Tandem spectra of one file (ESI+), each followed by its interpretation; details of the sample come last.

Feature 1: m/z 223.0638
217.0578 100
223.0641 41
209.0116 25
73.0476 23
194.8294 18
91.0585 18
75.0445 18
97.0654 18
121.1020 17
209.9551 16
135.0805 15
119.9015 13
Small ions: 135.0805 C9H11O+, 97.0654 C6H9O+, 75.0445 C3H7O2+. Eluted at 0.4 min.

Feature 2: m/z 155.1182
155.1179 100 C8H15N2O+ precursor
58.0658 93 C3H8N+ loss of C5H7NO
127.1232 24 C7H15N2+ loss of CO
70.0658 13 C4H8N+ loss of C4H7NO
137.0710 2
86.0607 2
137.0235 1
109.0652 1
Ion C8H15N2O+, likely [M+H]+ of C8H14N2O; structure open. (p = 0.85). Eluted at 0.8 min.
Candidates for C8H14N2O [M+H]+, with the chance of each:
CC1(C)NC(=O)C2CCCN21 0.13
none of these 0.87

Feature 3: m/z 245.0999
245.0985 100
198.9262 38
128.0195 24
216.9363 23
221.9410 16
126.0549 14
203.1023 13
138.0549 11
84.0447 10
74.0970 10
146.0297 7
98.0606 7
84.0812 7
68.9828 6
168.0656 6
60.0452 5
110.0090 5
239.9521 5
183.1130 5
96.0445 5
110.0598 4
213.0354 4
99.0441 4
Small ions: 168.0656 C8H10NO3+, 98.0606 C5H8NO+, 96.0445 C5H6NO+, 84.0812 C5H10N+, 84.0447 C4H6NO+, 74.0970 C4H12N+. Often a marker: 84.0812 (lysine or pipecolate immonium), 84.0447 (glutamate or glutamine fragment); isomers are possible. Eluted at 0.9 min.

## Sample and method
Source given for the study: environmental samples
Acquired on: Q Exactive HF
Preparation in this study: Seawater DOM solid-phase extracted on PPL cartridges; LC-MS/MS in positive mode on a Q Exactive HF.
Sample: material: seawater dissolved organic matter; setting: ocean cast 12; extract: PPL solid-phase extraction; method: LC-MS/MS positive mode, Q Exactive HF
Study: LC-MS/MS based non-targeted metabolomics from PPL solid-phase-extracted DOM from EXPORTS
